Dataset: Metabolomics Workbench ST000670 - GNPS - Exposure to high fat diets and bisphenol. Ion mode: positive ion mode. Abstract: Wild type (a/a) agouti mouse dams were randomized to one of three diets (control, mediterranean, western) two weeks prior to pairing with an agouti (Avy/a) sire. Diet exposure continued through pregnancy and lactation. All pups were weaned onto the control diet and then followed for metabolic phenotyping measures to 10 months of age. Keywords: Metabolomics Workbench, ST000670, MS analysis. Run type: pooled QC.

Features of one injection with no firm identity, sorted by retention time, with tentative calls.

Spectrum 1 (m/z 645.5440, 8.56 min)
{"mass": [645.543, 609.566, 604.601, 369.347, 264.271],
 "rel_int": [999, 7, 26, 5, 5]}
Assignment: Ion formula C39H74NaO5+; adduct and structure open. This ion alone may not settle the call.

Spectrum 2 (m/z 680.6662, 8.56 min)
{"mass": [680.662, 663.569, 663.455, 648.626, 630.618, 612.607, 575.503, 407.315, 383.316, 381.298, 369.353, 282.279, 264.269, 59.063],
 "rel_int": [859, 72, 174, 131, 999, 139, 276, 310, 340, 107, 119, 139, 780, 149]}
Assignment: Likely inorganic or metal-containing ion. A better scan would help confirm this.

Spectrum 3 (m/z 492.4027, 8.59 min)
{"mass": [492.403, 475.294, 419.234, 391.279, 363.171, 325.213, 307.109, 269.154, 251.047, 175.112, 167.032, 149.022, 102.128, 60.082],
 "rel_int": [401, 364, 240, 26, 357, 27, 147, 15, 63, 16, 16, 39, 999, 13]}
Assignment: Ion formula C30H54NO4+; adduct and structure open. A better scan would help confirm this.

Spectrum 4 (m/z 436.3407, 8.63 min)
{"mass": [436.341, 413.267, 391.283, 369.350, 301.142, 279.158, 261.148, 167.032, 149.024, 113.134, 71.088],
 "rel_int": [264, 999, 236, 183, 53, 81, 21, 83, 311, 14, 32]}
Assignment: Ion formula C26H46NO4+; adduct and structure open. A better scan would help confirm this. Much of the strong signal is not assigned to this ion.

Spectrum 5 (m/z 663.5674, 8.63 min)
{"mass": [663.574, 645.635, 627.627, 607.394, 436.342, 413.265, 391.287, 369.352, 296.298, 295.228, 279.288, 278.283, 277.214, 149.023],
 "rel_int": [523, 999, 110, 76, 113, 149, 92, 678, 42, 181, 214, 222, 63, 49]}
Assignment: Ion formula C45H75O3+; adduct and structure open. A better scan would help confirm this.

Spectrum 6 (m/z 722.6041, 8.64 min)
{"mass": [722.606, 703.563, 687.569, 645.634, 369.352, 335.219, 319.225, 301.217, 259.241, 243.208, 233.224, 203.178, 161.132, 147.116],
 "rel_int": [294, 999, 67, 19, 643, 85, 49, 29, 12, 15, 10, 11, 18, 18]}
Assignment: Ion formula C47H80NO4+; adduct and structure open. Much of the strong signal is not assigned to this ion.

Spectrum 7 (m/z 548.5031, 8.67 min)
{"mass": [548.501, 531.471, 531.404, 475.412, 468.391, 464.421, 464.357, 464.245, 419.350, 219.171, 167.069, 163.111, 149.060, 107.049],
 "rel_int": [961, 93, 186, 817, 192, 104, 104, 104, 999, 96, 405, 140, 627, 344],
 "label": ["C35H66NO3+ precursor", "", "", "C31H55O3+ (C4H11N lost)", "", "", "", "", "C27H47O3+", "", "", "", "C9H9O2+", "C7H7O+"]}
Assignment: Best ion formula, uncertain: C35H66NO3+. A better scan would help confirm this.
Possible structures for C35H62O3 [M+NH4]+ (probability): Irganox 1076, CCCCCCCCCCCCCCCCCCOC(=O)CCc1cc(C(C)(C)C)c(O)c(C(C)(C)C)c1 (24%) | octadecyl 3-(2,6-ditert-butyl-4-hydroxyphenyl)propanoate, CCCCCCCCCCCCCCCCCCOC(=O)CCc1c(C(C)(C)C)cc(O)cc1C(C)(C)C (4%) | octadecyl 3-(2,3-ditert-butyl-4-hydroxyphenyl)propanoate, CCCCCCCCCCCCCCCCCCOC(=O)CCc1ccc(O)c(C(C)(C)C)c1C(C)(C)C (4%) | octadecyl 3-(2,5-ditert-butyl-4-hydroxyphenyl)propanoate, CCCCCCCCCCCCCCCCCCOC(=O)CCc1cc(C(C)(C)C)c(O)cc1C(C)(C)C (3%) | none of these (65%)

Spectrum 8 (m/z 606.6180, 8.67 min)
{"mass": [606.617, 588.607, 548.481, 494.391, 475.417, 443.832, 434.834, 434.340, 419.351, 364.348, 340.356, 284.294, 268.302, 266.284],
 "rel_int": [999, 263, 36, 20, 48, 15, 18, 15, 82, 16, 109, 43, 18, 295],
 "label": ["C40H80NO2+ precursor", "C40H78NO+ (H2O lost)", "", "", "", "", "", "", "", "", "C22H46NO+", "C18H38NO+", "", "C18H36N+"]}
Assignment: Tentatively the lipid Cer 40:0;O2 (C40H81NO3, [M+H-H2O]+). This ion alone may not settle the call.

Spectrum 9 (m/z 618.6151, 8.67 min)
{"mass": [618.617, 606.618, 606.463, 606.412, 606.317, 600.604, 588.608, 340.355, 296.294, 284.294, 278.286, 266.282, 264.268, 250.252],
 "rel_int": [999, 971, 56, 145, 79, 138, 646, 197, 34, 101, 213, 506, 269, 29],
 "label": ["C41H80NO2+ precursor", "", "", "", "", "", "C40H78NO+ (CH2O lost)", "", "", "C18H38NO+", "C19H36N+", "", "C18H34N+", ""]}
Assignment: Ion C41H80NO2+, likely [M+H-H2O]+ of C41H81NO3; structure open. Class: Sphingolipids.

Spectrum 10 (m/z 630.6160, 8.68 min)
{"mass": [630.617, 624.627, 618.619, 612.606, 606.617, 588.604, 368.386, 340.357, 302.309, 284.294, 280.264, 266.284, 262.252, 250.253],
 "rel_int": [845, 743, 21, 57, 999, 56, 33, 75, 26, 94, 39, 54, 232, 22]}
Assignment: Best ion formula, uncertain: C42H80NO2+. A better scan would help confirm this.

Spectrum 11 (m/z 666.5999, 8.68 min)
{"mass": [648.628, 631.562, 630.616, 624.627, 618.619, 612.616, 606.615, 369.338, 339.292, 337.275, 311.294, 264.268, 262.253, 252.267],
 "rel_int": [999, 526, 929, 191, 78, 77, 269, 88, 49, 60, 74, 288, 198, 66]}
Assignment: Ion formula C41H80NO5+; adduct and structure open. Much of the strong signal is not assigned to this ion.

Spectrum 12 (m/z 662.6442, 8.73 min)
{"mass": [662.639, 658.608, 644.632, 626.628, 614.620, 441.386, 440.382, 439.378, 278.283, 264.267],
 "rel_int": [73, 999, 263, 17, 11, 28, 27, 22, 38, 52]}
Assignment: Best ion formula, uncertain: C43H84NO3+. A better scan would help confirm this. Much of the strong signal is not assigned to this ion.

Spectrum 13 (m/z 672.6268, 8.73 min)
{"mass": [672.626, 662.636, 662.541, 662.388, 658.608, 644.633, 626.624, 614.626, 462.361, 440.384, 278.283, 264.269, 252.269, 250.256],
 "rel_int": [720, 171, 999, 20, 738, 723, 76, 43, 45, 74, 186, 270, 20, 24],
 "label": ["C42H83NNaO3+ precursor", "", "", "", "C41H81NNaO3+ (CH2 lost)", "C41H83NNaO2+ (CO lost)", "C41H81NNaO+ (CH2O2 lost)", "C42H80NO+ (H3NaO2 lost)", "", "", "", "C18H34N+", "", ""]}
Assignment: Ion formula C42H83NNaO3+; adduct and structure open. Class: Sphingolipids. This ion alone may not settle the call.

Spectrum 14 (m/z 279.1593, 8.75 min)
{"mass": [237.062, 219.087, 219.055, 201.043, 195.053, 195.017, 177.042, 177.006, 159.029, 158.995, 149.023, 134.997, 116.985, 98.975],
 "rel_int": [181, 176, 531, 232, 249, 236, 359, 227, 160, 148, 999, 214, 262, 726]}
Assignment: Ion C16H23O4+, likely [M+H]+ of C16H22O4; structure open. Much of the strong signal is not assigned to this ion.

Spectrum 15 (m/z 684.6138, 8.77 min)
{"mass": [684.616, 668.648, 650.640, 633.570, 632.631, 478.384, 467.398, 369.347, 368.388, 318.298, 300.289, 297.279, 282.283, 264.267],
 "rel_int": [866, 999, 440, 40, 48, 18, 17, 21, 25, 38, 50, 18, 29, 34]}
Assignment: Likely inorganic or metal-containing ion.

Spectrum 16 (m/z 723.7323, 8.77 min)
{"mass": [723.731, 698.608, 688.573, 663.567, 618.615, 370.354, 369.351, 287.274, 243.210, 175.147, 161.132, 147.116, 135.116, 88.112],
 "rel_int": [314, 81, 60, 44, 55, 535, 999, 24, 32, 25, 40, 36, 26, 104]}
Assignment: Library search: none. Tentative formulas, best first: C46H95N2O3+, score 0.72. If right, neutral C46H94N2O3, [M+H]+. If C46H95N2O3+: peaks explained: 369.351 C27H45+, 88.112 C5H14N+.

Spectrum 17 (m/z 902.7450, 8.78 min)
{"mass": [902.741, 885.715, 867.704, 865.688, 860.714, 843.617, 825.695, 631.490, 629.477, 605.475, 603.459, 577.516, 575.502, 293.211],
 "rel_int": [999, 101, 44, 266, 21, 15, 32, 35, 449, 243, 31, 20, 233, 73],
 "label": ["C55H100NO8+ precursor", "C55H97O8+ (NH3 lost)", "C55H95O7+ (H2O + NH3 lost)", "", "", "", "C53H93O6+ (C2H7NO2 lost)", "C39H67O6+", "C39H65O6+", "C37H65O6+", "C37H63O6+", "C37H69O4+", "C37H67O4+", "C18H29O3+"]}
Assignment: Best ion formula, uncertain: C55H100NO8+.

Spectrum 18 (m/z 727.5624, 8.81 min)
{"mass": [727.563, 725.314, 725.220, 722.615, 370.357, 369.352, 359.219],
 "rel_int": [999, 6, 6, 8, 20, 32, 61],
 "label": ["C47H76NaO4+ precursor", "", "", "", "", "C27H45+", "C20H32NaO4+"]}
Assignment: Best ion formula, uncertain: C47H76NaO4+.

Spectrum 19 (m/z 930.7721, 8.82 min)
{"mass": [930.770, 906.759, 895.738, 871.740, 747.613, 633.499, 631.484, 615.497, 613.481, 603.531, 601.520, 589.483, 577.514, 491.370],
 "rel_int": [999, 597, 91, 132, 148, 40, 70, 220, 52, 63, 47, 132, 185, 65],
 "label": ["C57H104NO8+ precursor", "", "C57H99O7+ (H2O + NH3 lost)", "C55H99O7+ (C2H5NO lost)", "C46H83O7+", "", "C38H65NO6+•", "C39H67O5+", "C39H65O5+", "C39H71O4+", "C39H69O4+", "C37H65O5+", "", "C37H47+"]}
Assignment: Best ion formula, uncertain: C57H104NO8+. Class: Glycerolipids. A better scan would help confirm this.

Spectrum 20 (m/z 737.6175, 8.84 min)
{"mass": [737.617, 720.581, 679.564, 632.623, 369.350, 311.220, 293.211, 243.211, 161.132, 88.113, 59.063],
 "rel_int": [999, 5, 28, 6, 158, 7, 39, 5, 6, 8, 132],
 "label": ["C47H81N2O4+ precursor", "", "C45H75O4+ (C2H6N2 lost)", "", "", "", "C18H29O3+", "", "", "C5H14N+", ""]}
Assignment: Best ion formula, uncertain: C47H81N2O4+. This ion alone may not settle the call.

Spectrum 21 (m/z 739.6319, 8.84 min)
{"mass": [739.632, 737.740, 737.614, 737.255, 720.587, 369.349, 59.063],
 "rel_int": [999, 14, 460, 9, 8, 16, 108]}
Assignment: Best ion formula, uncertain: C47H83N2O4+. This ion alone may not settle the call.

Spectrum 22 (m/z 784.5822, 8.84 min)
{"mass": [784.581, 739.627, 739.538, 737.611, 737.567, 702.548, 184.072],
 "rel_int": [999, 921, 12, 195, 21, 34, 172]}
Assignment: Best ion formula, uncertain: C44H83NO8P+.

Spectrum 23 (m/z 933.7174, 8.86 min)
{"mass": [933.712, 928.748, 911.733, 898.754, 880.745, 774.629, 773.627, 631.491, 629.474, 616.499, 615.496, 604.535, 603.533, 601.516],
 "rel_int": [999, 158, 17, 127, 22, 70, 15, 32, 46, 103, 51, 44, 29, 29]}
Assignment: Ion formula C57H98NaO8+; adduct and structure open. This ion alone may not settle the call.

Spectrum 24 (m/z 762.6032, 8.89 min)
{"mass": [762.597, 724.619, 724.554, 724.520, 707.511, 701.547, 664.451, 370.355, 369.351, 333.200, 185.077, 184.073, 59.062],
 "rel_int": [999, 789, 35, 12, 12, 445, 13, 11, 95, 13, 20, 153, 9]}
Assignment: Best ion formula, uncertain: C42H85NO8P+.

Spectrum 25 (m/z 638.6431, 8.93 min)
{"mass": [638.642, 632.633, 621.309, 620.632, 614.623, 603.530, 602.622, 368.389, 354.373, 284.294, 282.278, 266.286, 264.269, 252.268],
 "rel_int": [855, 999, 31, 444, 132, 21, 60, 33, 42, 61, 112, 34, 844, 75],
 "label": ["C41H84NO3+ precursor", "", "", "C41H82NO2+ (H2O lost)", "", "", "C41H80NO+ (2 H2O lost)", "", "C23H48NO+", "C18H38NO+", "C18H36NO+", "", "C18H34N+", "C17H34N+"]}
Assignment: Ion formula C41H84NO3+; adduct and structure open. Class: Sphingolipids.

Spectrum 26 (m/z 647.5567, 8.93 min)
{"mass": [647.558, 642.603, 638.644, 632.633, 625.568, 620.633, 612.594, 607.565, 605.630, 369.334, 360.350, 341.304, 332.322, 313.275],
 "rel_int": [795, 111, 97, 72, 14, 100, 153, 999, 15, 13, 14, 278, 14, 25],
 "label": ["C39H76NaO5+ precursor", "", "", "", "", "", "", "", "", "", "", "C21H41O3+", "", ""]}
Assignment: Best ion formula, uncertain: C39H76NaO5+.

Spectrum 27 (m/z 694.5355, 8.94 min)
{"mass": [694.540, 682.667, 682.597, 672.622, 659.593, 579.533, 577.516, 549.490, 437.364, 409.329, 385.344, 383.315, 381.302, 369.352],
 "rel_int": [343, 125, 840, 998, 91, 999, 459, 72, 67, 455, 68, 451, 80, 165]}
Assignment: Best ion formula, uncertain: C37H77NO8P+. A better scan would help confirm this.

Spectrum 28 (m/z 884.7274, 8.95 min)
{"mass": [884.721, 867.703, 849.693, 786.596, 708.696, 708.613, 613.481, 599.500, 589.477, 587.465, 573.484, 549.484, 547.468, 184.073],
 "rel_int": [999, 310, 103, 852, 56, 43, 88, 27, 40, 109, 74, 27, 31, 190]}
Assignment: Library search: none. No confident formula. Precursor loses NH3 to 867.703, H2O + NH3 to 849.693.

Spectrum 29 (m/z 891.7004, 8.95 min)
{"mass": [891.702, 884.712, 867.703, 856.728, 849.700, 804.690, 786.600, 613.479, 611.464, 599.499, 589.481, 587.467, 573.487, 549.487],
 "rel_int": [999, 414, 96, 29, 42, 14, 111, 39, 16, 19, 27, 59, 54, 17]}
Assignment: Best ion formula, uncertain: C55H96NaO7+. This ion alone may not settle the call.
